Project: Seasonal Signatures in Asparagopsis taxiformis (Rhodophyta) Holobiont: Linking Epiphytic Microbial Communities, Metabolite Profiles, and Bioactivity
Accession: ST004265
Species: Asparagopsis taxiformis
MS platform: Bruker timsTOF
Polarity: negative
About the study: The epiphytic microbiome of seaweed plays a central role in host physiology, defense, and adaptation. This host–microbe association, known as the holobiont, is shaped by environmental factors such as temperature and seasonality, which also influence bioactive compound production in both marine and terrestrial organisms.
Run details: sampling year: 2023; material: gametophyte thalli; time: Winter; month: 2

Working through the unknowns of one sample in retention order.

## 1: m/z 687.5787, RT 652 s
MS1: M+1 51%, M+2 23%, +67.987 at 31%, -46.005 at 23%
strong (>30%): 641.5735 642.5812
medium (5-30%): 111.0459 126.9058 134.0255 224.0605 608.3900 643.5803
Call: Reads as inorganic or metal-containing ion. (p = 0.80)

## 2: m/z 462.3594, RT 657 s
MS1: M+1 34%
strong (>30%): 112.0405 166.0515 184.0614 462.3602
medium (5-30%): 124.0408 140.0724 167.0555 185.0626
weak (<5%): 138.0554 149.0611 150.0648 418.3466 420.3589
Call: Best ion formula, uncertain: C28H48NO4-. (p = 0.57).
Peak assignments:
- 112.0405: C5H6NO2-
- 124.0408: C6H6NO2-
- 138.0554: C7H8NO2-
- 140.0724: C7H10NO2-
- 166.0515: C8H8NO3-
- 184.0614: C8H10NO4-
- 462.3602: precursor

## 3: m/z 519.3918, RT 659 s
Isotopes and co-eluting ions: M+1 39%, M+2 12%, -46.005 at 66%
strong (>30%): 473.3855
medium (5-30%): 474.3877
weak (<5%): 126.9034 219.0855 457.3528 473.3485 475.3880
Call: Best ion formula, uncertain: C28H55O8-. This scan alone may not settle the call. (p = 0.80).
Peak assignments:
- 457.3528: C26H49O6- loss of C2H6O2
- 473.3485: C26H49O7- loss of C2H6O
- 473.3855: C27H53O6- loss of CH2O2

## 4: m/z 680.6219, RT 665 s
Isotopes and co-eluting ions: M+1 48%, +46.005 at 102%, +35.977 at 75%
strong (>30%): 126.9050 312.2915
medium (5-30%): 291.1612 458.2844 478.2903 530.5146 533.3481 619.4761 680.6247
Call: Best ion formula, uncertain: C42H82NO5-. This scan alone may not settle the call. Much of the strong signal is not assigned to this ion.

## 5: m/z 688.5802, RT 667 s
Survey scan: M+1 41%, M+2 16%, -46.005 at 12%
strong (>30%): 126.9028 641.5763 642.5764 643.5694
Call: Reads as inorganic or metal-containing ion. This scan alone may not settle the call. (p = 0.78)

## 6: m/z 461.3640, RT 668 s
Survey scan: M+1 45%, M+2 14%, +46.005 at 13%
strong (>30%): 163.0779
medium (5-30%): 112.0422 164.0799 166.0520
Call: Composition C29H49O4-; not identified further. This scan alone may not settle the call.

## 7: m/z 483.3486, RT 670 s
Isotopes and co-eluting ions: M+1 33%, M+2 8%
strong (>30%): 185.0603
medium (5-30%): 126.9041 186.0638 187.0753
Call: Ion C31H47O4-, likely [M-H]- of C31H48O4; structure open. (p = 0.82).
Peak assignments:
- 185.0603: C12H9O2-
Ranked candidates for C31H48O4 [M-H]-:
- CC1=C(CC(O)C(C)(O)CCCC(C)CCCC(C)CCCC(C)C)C(=O)c2ccccc2C1=O (in silico) 0.13
- CC1=C(CC(OO)C(C)CCCC(C)CCCC(C)CCCC(C)C)C(=O)c2ccccc2C1=O 0.04
- none of these 0.83

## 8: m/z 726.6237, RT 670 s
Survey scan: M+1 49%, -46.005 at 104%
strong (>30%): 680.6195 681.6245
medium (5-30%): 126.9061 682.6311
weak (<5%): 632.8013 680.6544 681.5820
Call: Composition C43H84NO7-; not identified further. This scan alone may not settle the call. (p = 0.97).
Peak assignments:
- 680.6195: C42H82NO5- loss of CH2O2
